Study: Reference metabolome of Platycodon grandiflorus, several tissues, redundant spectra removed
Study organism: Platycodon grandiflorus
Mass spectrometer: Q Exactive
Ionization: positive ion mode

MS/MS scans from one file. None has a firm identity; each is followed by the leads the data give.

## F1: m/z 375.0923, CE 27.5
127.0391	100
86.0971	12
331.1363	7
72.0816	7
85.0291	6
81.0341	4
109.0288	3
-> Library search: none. No confident formula. By mass alone: 127.0391 C6H7O3+, 86.0971 C5H12N+, 85.0291 C4H5O2+.

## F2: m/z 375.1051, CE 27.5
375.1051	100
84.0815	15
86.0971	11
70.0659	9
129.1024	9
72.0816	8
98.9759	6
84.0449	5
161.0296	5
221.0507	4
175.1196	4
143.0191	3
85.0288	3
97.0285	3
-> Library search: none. No confident formula. By mass alone: 129.1024 C6H13N2O+, 97.0285 C5H5O2+, 86.0971 C5H12N+, 85.0288 C4H5O2+, 84.0449 C4H6NO+. Often a marker: 86.0971 (leucine or isoleucine immonium), 84.0449 (glutamate or glutamine fragment); isomers are possible.

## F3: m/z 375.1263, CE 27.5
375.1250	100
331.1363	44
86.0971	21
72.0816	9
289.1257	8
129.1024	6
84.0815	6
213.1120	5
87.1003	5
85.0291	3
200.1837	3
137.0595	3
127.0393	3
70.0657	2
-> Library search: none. Formula candidates: C12H19N6O8+ (score 0.11, explains 71%). Mass differences fit CO2 to 331.1363, C3H2O3 to 289.1257. By mass alone: 129.1024 C6H13N2O+, 127.0393 C6H7O3+, 86.0971 C5H12N+, 85.0291 C4H5O2+, 84.0815 C5H10N+. Often a marker: 86.0971 (leucine or isoleucine immonium); isomers are possible.

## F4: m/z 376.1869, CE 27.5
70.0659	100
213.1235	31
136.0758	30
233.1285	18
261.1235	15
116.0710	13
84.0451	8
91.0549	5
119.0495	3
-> Likely Tyr-Pro-Pro, NC(Cc1ccc(O)cc1)C(=O)N1CCCC1C(=O)N1CCCC1C(=O)O or a close isomer (C19H25N3O5, [M+H]+). Likely class: Polypeptides.
Peaks:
70.0659 = C4H8N+
84.0451 = C4H6NO+
91.0549 = C7H7+
116.0710 = C5H10NO2+
136.0758 = C8H10NO+
213.1235 = C10H17N2O3+
233.1285 = C13H17N2O2+
261.1235 = C14H17N2O3+
Candidates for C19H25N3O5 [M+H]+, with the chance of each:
Tyr-Pro-Pro, NC(Cc1ccc(O)cc1)C(=O)N1CCCC1C(=O)N1CCCC1C(=O)O: 0.75
not listed: 0.25

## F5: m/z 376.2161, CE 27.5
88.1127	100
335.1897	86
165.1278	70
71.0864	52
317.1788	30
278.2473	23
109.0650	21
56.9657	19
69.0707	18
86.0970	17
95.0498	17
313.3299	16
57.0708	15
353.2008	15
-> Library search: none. Formula candidates: C18H34NO5S+ (score 0.13, explains 64%). By mass alone: 165.1278 C11H17O+, 109.0650 C7H9O+, 95.0498 C6H7O+, 88.1127 C5H14N+, 86.0970 C5H12N+. Often a marker: 86.0970 (leucine or isoleucine immonium); isomers are possible.

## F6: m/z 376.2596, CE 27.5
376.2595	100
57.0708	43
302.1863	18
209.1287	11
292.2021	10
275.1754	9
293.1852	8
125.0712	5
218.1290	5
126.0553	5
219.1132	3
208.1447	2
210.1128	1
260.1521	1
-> Likely CC(C)(C)C(=O)Nc1cc(NC(=O)C(C)(C)C)cc(NC(=O)C(C)(C)C)c1 (C21H33N3O3, [M+H]+). Likely class: Benzene and substituted derivatives.
Peaks:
57.0708 = C4H9+ from *C(C)(C)C
125.0712 = C6H9N2O+
126.0553 = C6H8NO2+
208.1447 = C11H18N3O+
209.1287 = C11H17N2O2+
218.1290 = C12H16N3O+
219.1132 = C12H15N2O2+
275.1754 = C16H23N2O2+ from *c1cc(NC(=O)C(C)(C)C)cc(NC(=O)C(C)(C)C)c1
292.2021 = C16H26N3O2+ from *Nc1cc(NC(=O)C(C)(C)C)cc(NC(=O)C(C)(C)C)c1
302.1863 = C17H24N3O2+ (loss of C4H10O)
376.2595 = C21H34N3O3+ (precursor)
Candidates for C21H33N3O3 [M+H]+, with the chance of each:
CC(C)(C)C(=O)Nc1cc(NC(=O)C(C)(C)C)cc(NC(=O)C(C)(C)C)c1: 0.75
not listed: 0.25

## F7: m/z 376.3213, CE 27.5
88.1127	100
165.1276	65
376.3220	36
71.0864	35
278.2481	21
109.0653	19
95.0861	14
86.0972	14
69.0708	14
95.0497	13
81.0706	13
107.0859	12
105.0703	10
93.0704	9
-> Likely formula C24H41NO2 ([M+H]+, ion C24H42NO2+).
Peaks:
69.0708 = C5H9+
71.0864 = C5H11+
81.0706 = C6H9+
86.0972 = C5H12N+
88.1127 = C5H14N+
93.0704 = C7H9+
95.0497 = C6H7O+
95.0861 = C7H11+
105.0703 = C8H9+
107.0859 = C8H11+
109.0653 = C7H9O+
165.1276 = C11H17O+
278.2481 = C18H32NO+ (loss of C6H10O)
376.3220 = C24H42NO2+ (precursor)

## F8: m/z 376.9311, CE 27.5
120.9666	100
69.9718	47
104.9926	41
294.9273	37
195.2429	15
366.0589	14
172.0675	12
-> Reads as inorganic or metal-containing ion.

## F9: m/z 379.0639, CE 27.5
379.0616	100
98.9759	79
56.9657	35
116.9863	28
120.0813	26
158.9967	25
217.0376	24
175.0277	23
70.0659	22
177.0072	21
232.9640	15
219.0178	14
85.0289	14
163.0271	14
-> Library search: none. No confident formula. By mass alone: 120.0813 C8H10N+, 85.0289 C4H5O2+. Often a marker: 120.0813 (phenylalanine immonium); isomers are possible.

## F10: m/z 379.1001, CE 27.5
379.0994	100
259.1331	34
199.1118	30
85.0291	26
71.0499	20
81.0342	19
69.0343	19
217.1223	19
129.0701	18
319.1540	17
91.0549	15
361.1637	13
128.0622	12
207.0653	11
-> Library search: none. No confident formula. By mass alone: 129.0701 C10H9+, 91.0549 C7H7+, 85.0291 C4H5O2+, 81.0342 C5H5O+. Often a marker: 91.0549 (benzyl or tropylium); isomers are possible.

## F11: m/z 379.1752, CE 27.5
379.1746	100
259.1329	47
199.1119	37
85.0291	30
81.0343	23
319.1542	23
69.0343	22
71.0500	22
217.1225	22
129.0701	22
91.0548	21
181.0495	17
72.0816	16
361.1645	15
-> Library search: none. No confident formula. Mass differences fit H2O to 361.1645, C2H4O2 to 319.1542, C6H10O5 to 217.1225, C6H12O6 to 199.1119. By mass alone: 129.0701 C10H9+, 91.0548 C7H7+, 85.0291 C4H5O2+. Often a marker: 91.0548 (benzyl or tropylium); isomers are possible.

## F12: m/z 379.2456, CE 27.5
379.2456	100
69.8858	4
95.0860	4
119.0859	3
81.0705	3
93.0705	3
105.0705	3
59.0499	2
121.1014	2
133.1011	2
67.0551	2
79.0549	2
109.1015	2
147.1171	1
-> Ion formula probably C20H36NaO5+. Likely class: Prenol lipids.
Peaks:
59.0499 = C3H7O+
67.0551 = C5H7+
79.0549 = C6H7+
81.0705 = C6H9+
93.0705 = C7H9+
95.0860 = C7H11+
105.0705 = C8H9+
109.1015 = C8H13+
119.0859 = C9H11+
121.1014 = C9H13+
133.1011 = C10H13+
147.1171 = C11H15+
379.2456 = C20H36NaO5+ (precursor)

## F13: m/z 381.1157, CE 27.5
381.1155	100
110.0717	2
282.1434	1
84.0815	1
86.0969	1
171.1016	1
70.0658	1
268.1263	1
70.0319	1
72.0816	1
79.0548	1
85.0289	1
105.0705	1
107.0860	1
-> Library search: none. No confident formula. By mass alone: 171.1016 C9H15O3+, 110.0717 C5H8N3+, 107.0860 C8H11+, 105.0705 C8H9+, 86.0969 C5H12N+, 85.0289 C4H5O2+, 84.0815 C5H10N+, 79.0548 C6H7+, 70.0658 C4H8N+. Often a marker: 110.0717 (histidine immonium), 86.0969 (leucine or isoleucine immonium), 84.0815 (lysine or pipecolate immonium); isomers are possible.

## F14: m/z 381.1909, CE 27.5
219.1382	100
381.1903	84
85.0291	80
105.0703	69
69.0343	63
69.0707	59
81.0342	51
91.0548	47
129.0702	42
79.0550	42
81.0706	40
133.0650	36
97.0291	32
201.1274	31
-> Likely formula C20H28O7 ([M+H]+, ion C20H29O7+).
Peaks:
69.0343 = C4H5O+
69.0707 = C5H9+
79.0550 = C6H7+
81.0342 = C5H5O+
81.0706 = C6H9+
85.0291 = C4H5O2+
91.0548 = C7H7+
97.0291 = C5H5O2+
105.0703 = C8H9+
129.0702 = C10H9+
133.0650 = C9H9O+
201.1274 = C14H17O+
219.1382 = C14H19O2+
381.1903 = C20H29O7+ (precursor)

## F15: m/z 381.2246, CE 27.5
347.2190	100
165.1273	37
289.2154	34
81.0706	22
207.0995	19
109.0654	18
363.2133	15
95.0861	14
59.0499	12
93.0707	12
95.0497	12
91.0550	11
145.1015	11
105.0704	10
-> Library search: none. Formula candidates: C19H34NaO6+ (score 0.13, explains 62%). By mass alone: 165.1273 C11H17O+, 145.1015 C11H13+, 109.0654 C7H9O+, 105.0704 C8H9+, 95.0861 C7H11+, 95.0497 C6H7O+, 91.0550 C7H7+.

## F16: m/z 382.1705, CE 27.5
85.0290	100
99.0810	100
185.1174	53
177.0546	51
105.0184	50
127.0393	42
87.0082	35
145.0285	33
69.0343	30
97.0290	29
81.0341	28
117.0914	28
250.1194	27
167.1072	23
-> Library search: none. Formula candidates: C15H28NO10+ (score 0.68, explains 76%). If C15H28NO10+: peaks explained: 185.1174 C10H17O3+, 177.0546 C10H9O3+, 167.1072 C10H15O2+, 145.0285 C9H5O2+, 127.0393 C6H7O3+, 117.0914 C6H13O2+, 105.0184 C3H5O4+, 99.0810 C6H11O+, 97.0290 C5H5O2+, 87.0082 C3H3O3+, 85.0290 C4H5O2+, 81.0341 C5H5O+, 69.0343 C4H5O+.

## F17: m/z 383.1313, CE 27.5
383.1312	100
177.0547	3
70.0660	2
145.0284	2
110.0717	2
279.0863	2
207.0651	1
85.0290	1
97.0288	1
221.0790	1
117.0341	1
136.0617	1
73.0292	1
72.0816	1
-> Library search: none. No confident formula. Mass differences fit C6H10O5 to 221.0790. By mass alone: 136.0617 C5H6N5+, 110.0717 C5H8N3+, 97.0288 C5H5O2+, 85.0290 C4H5O2+. Often a marker: 136.0617 (protonated adenine), 110.0717 (histidine immonium); isomers are possible.

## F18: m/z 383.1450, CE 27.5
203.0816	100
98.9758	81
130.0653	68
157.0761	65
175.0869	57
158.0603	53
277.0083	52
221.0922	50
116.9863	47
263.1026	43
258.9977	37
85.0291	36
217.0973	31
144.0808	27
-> Ion formula probably C17H23N2O8+.
Peaks:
85.0291 = C4H5O2+
130.0653 = C9H8N+
144.0808 = C10H10N+
157.0761 = C10H9N2+
158.0603 = C10H8NO+
175.0869 = C10H11N2O+
203.0816 = C11H11N2O2+
217.0973 = C12H13N2O2+
221.0922 = C11H13N2O3+
263.1026 = C13H15N2O4+

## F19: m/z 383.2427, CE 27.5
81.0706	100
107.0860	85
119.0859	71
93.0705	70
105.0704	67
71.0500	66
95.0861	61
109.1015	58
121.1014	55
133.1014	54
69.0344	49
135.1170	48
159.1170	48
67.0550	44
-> Likely formula C21H34O6 ([M+H]+, ion C21H35O6+). Likely class: Prenol lipids.
Peaks:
67.0550 = C5H7+
69.0344 = C4H5O+
71.0500 = C4H7O+
81.0706 = C6H9+
93.0705 = C7H9+
95.0861 = C7H11+
105.0704 = C8H9+
107.0860 = C8H11+
109.1015 = C8H13+
119.0859 = C9H11+
121.1014 = C9H13+
133.1014 = C10H13+
135.1170 = C10H15+
159.1170 = C12H15+

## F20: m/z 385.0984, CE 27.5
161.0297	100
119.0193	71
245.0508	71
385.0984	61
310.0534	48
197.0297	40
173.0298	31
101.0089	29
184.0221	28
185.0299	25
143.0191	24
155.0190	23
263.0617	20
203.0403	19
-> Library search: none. No confident formula.

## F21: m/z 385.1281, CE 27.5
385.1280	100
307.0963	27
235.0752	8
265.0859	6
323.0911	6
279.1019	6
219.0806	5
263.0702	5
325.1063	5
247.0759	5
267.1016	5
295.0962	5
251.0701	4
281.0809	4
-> Likely formula C21H20O7 ([M+H]+, ion C21H21O7+).
Peaks:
219.0806 = C16H11O+
235.0752 = C16H11O2+
247.0759 = C17H11O2+
251.0701 = C16H11O3+
263.0702 = C17H11O3+
265.0859 = C17H13O3+
267.1016 = C17H15O3+
279.1019 = C18H15O3+
281.0809 = C17H13O4+
307.0963 = C19H15O4+ (loss of C2H6O3)
385.1280 = C21H21O7+ (precursor)
Candidates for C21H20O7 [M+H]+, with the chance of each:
COc1cc(-c2c3c(cc4c2OCO4)CC2COC(=O)C2C3)cc(OC)c1O: 0.11
COc1cc2c(c(OC)c1O)-c1cc3c(cc1CC1COC(=O)C1C2)OCO3: 0.11
not listed: 0.78

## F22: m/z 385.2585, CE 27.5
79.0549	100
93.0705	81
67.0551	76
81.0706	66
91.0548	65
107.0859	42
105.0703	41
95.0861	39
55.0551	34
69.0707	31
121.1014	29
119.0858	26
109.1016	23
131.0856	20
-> Ion formula probably C21H37O6+.
Peaks:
55.0551 = C4H7+
67.0551 = C5H7+
69.0707 = C5H9+
79.0549 = C6H7+
81.0706 = C6H9+
91.0548 = C7H7+
93.0705 = C7H9+
95.0861 = C7H11+
105.0703 = C8H9+
107.0859 = C8H11+
109.1016 = C8H13+
119.0858 = C9H11+
121.1014 = C9H13+
131.0856 = C10H11+

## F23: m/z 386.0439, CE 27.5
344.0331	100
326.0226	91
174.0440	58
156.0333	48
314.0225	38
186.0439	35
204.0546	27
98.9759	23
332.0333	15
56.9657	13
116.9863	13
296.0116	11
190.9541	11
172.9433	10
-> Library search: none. No confident formula. Mass differences fit C2H2O to 344.0331, C2H4O2 to 326.0226.

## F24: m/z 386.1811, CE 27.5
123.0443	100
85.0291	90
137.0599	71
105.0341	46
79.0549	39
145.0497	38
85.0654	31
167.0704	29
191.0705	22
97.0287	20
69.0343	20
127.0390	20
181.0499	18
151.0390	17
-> [M+NH4]+ of C18H24O8; a weak lead is CC(=CCOC(=O)c1ccccc1)COC1OC(CO)C(O)C(O)C1O or something close to it. Likely class: Fatty Acyls.
Peaks:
69.0343 = C4H5O+
79.0549 = C6H7+
85.0291 = C4H5O2+
85.0654 = C5H9O+
97.0287 = C5H5O2+
105.0341 = C7H5O+
123.0443 = C7H7O2+
127.0390 = C6H7O3+
137.0599 = C8H9O2+
145.0497 = C6H9O4+
151.0390 = C8H7O3+
167.0704 = C9H11O3+
181.0499 = C9H9O4+
191.0705 = C11H11O3+

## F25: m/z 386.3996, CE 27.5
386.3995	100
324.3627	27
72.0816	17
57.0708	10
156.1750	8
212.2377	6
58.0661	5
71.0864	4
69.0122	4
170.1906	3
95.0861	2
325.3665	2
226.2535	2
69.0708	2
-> Likely formula C24H51NO2 ([M+H]+, ion C24H52NO2+).
Peaks:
57.0708 = C4H9+
58.0661 = C3H8N+
69.0708 = C5H9+
71.0864 = C5H11+
72.0816 = C4H10N+
95.0861 = C7H11+
156.1750 = C10H22N+
170.1906 = C11H24N+
212.2377 = C14H30N+
226.2535 = C15H32N+
324.3627 = C22H46N+ (loss of C2H6O2)
386.3995 = C24H52NO2+ (precursor)

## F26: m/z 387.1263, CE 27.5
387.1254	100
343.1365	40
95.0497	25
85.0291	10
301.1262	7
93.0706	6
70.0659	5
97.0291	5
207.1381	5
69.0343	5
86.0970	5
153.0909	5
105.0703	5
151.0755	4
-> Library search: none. No confident formula. Mass differences fit CO2 to 343.1365, C3H2O3 to 301.1262. By mass alone: 105.0703 C8H9+, 97.0291 C5H5O2+, 95.0497 C6H7O+, 93.0706 C7H9+, 86.0970 C5H12N+, 85.0291 C4H5O2+.

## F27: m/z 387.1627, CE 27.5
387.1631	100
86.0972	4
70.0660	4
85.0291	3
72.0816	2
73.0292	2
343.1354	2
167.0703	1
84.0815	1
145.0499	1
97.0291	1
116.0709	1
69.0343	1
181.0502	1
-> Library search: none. No confident formula. By mass alone: 145.0499 C6H9O4+, 116.0709 C5H10NO2+, 97.0291 C5H5O2+, 85.0291 C4H5O2+.

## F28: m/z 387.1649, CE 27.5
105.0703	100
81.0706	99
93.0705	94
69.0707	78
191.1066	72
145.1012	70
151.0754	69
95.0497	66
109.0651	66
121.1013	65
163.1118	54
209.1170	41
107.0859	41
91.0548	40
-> Likely formula C18H26O9 ([M+H]+, ion C18H27O9+).
Peaks:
69.0707 = C5H9+
81.0706 = C6H9+
91.0548 = C7H7+
93.0705 = C7H9+
95.0497 = C6H7O+
105.0703 = C8H9+
107.0859 = C8H11+
109.0651 = C7H9O+
121.1013 = C9H13+
145.1012 = C11H13+
151.0754 = C9H11O2+
163.1118 = C11H15O+
191.1066 = C12H15O2+
209.1170 = C12H17O3+

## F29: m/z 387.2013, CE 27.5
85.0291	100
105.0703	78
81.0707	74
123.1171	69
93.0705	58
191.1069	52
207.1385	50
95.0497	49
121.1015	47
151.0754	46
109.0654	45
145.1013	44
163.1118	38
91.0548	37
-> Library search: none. No confident formula. Mass differences fit C6H12O6 to 207.1385. By mass alone: 163.1118 C11H15O+, 145.1013 C11H13+, 123.1171 C9H15+, 121.1015 C9H13+, 109.0654 C7H9O+, 105.0703 C8H9+, 95.0497 C6H7O+, 93.0705 C7H9+, 91.0548 C7H7+, 85.0291 C4H5O2+. Often a marker: 91.0548 (benzyl or tropylium); isomers are possible.
